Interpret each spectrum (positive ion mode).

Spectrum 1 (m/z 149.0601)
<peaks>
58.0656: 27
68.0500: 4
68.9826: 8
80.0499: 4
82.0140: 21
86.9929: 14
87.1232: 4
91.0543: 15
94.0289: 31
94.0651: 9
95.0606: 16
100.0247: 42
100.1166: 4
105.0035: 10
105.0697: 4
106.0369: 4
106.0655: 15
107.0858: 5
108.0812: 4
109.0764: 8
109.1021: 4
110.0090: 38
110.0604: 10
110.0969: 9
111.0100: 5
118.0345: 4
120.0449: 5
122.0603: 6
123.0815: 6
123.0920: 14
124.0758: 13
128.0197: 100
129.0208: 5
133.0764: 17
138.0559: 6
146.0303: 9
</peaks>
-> The ion is C9H9O2+. This scan alone may not settle the call. Much of the strong signal is not assigned to this ion. RT 2.2 min.

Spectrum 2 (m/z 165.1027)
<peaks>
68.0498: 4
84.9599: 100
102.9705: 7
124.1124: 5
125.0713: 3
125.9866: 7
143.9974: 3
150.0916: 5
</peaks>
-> Best ion formula, uncertain: C9H13N2O+. This scan alone may not settle the call. Much of the strong signal is not assigned to this ion. RT 2.2 min.

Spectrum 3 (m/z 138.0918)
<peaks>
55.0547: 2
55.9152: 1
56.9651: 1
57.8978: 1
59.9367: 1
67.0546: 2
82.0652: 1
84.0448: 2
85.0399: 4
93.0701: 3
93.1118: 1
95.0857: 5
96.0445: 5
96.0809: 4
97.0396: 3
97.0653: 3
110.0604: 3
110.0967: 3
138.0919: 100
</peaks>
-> Best ion formula, uncertain: C8H12NO+. RT 2.2 min.
Ranked candidates for C8H11NO [M+H]+: 7-methylidene-2,5,6,8-tetrahydro-1H-pyrrolizin-3-one, C=C1CCN2C(=O)CCC12 15%; not listed 85%
Assigned peaks: m/z 55.0547 C4H7+ (C4H5NO lost); m/z 67.0546 C5H7+ (C3H5NO lost); m/z 82.0652 C5H8N+ (C3H4O lost); m/z 84.0448 C4H6NO+ (C4H6 lost); m/z 93.0701 C7H9+ (CH3NO lost); m/z 95.0857 C7H11+ (HNCO lost); m/z 96.0445 C5H6NO+ (C3H6 lost); m/z 96.0809 C6H10N+ (C2H2O lost); m/z 97.0653 C6H9O+ (C2H3N lost); m/z 110.0604 C6H8NO+ (C2H4 lost); m/z 110.0967 C7H12N+ (CO lost); m/z 138.0919 precursor

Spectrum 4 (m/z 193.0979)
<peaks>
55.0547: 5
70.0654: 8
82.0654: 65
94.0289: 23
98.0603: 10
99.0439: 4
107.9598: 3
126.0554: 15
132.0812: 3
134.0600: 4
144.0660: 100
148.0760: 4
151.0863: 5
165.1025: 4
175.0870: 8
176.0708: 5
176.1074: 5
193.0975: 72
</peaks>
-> Best ion formula, uncertain: C10H13N2O2+. RT 2.2 min.
Assigned peaks: m/z 55.0547 C4H7+; m/z 70.0654 C4H8N+; m/z 82.0654 C5H8N+; m/z 94.0289 C5H4NO+ (C5H9NO lost); m/z 98.0603 C5H8NO+ (C5H5NO lost); m/z 99.0439 C5H7O2+ (C5H6N2 lost); m/z 126.0554 C6H8NO2+ (C4H5N lost); m/z 134.0600 C8H8NO+ (C2H5NO lost); m/z 151.0863 C8H11N2O+ (C2H2O lost); m/z 175.0870 C10H11N2O+ (H2O lost); m/z 176.0708 C10H10NO2+ (NH3 lost); m/z 193.0975 precursor

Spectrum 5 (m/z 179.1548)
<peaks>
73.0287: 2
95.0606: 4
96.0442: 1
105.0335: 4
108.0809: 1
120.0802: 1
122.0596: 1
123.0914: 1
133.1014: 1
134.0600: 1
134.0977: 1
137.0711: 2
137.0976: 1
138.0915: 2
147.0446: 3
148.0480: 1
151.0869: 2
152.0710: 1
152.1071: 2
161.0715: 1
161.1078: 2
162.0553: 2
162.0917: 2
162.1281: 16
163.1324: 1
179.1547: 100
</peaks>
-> Best ion formula, uncertain: C11H19N2+. RT 2.2 min.
Assigned peaks: m/z 95.0606 C5H7N2+ (C6H12 lost); m/z 108.0809 C7H10N+ (C4H9N lost); m/z 120.0802 C8H10N+ (C3H9N lost); m/z 123.0914 C7H11N2+ (C4H8 lost); m/z 133.1014 C10H13+ (CH6N2 lost); m/z 134.0977 C9H12N+ (C2H7N lost); m/z 162.1281 C11H16N+ (NH3 lost); m/z 179.1547 precursor

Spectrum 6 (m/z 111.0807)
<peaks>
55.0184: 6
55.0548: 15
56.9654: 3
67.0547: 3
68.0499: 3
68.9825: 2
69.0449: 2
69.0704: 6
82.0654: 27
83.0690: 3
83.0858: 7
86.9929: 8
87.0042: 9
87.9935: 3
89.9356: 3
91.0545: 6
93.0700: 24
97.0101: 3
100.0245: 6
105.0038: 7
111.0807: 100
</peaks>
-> C7H11O+; most likely C7H10O as [M+H]+. No structure assigned. RT 2.2 min.

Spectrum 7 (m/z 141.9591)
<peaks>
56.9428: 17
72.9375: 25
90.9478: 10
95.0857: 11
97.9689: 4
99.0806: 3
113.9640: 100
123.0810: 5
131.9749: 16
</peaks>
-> Probably not a sample metabolite as such: iron adduct ion, FeC3H4NO2+. RT 2.3 min.

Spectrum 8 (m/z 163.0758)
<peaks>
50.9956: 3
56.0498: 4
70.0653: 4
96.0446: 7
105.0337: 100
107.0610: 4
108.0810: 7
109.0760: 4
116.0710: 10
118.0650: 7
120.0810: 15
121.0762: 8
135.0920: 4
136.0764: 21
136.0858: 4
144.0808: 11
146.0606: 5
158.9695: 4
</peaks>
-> Small ions: 121.0762 C7H9N2+, 118.0650 C8H8N+, 96.0446 C5H6NO+. RT 2.3 min.

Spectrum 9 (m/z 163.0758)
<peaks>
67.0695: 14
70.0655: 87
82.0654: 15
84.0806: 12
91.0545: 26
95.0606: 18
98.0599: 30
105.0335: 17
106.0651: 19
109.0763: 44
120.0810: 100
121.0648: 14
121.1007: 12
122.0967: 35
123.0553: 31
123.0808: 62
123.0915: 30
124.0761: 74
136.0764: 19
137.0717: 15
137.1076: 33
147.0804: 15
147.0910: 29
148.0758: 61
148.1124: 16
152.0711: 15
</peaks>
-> Mass differences fit C2H2O to 121.0648. Small ions: 123.0808 C8H11O+, 123.0553 C6H7N2O+, 121.0648 C8H9O+, 109.0763 C6H9N2+, 106.0651 C7H8N+, 95.0606 C5H7N2+, 91.0545 C7H7+, 84.0806 C5H10N+, 82.0654 C5H8N+, 70.0655 C4H8N+. Possible markers: 91.0545 (benzyl or tropylium), 70.0655 (proline immonium). RT 2.3 min.

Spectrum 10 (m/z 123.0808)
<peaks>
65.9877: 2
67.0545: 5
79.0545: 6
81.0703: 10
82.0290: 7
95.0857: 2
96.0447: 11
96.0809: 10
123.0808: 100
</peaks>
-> C8H11O+; most likely C8H10O as [M+H]+. No structure assigned. RT 2.3 min.

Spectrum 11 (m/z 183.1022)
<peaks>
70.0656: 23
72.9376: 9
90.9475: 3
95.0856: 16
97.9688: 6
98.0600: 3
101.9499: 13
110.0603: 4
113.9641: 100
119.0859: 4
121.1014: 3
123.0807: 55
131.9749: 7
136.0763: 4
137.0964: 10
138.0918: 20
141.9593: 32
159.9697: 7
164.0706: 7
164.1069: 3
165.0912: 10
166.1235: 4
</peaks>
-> Mass differences fit H2O to 165.0912, CH2O2 to 137.0964, C2H4O2 to 123.0807. Small ions: 138.0918 C8H12NO+, 137.0964 C9H13O+, 123.0807 C8H11O+, 95.0856 C7H11+. RT 2.3 min.

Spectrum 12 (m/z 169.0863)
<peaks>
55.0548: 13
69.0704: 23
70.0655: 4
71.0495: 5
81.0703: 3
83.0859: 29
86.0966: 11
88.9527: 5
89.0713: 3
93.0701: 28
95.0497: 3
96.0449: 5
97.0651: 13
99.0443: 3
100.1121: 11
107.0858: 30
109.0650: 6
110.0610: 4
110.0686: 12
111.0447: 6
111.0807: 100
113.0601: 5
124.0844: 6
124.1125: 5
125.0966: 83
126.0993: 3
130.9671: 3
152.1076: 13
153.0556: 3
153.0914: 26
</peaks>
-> Mass differences fit CO2 to 125.0966, C3H2O3 to 83.0859. Small ions: 125.0966 C8H13O+, 111.0807 C7H11O+, 111.0447 C6H7O2+, 109.0650 C7H9O+, 107.0858 C8H11+, 97.0651 C6H9O+, 93.0701 C7H9+, 83.0859 C6H11+, 71.0495 C4H7O+, 69.0704 C5H9+, 55.0548 C4H7+. RT 2.3 min.

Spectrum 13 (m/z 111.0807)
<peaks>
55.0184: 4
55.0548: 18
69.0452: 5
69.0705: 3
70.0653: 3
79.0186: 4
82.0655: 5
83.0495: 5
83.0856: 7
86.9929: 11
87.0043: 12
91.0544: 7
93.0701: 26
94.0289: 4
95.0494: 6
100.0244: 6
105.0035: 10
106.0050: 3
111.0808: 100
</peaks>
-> Mass differences fit H2O to 93.0701, CO to 83.0856, C2H4 to 83.0495, C4H8 to 55.0184. Small ions: 95.0494 C6H7O+, 93.0701 C7H9+, 83.0856 C6H11+, 83.0495 C5H7O+, 82.0655 C5H8N+, 70.0653 C4H8N+, 69.0705 C5H9+, 69.0452 C3H5N2+, 55.0548 C4H7+, 55.0184 C3H3O+. RT 2.3 min.

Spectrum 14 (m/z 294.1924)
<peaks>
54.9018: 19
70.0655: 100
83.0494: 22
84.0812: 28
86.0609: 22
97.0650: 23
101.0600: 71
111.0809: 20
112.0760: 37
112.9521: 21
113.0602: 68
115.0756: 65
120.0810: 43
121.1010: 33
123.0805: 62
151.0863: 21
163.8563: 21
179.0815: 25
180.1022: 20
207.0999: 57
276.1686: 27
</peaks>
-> Best ion formula, uncertain: C13H28NO6+. This scan alone may not settle the call. RT 2.3 min.
Assigned peaks: m/z 83.0494 C5H7O+; m/z 97.0650 C6H9O+; m/z 101.0600 C5H9O2+; m/z 111.0809 C7H11O+; m/z 113.0602 C6H9O2+; m/z 115.0756 C6H11O2+; m/z 121.1010 C9H13+; m/z 123.0805 C8H11O+; m/z 180.1022 C10H14NO2+

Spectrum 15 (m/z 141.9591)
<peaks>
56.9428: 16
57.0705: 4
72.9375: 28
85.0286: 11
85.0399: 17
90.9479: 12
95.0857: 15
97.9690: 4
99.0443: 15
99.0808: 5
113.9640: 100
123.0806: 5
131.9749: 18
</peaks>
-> Probably not a sample metabolite as such: iron adduct ion, FeC3H4NO2+. RT 2.3 min.

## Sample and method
Organism or sample type: Homo sapiens
Mass spectrometer: Q Exactive
Preparation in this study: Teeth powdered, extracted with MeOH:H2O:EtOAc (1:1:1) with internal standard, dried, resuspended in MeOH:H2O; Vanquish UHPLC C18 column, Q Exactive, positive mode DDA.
Treatment: hydrogen peroxide bleaching
Material: tooth crown (enamel and dentin)
Method: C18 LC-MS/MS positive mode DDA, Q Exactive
Dataset: phase 3 300 human teeth samples
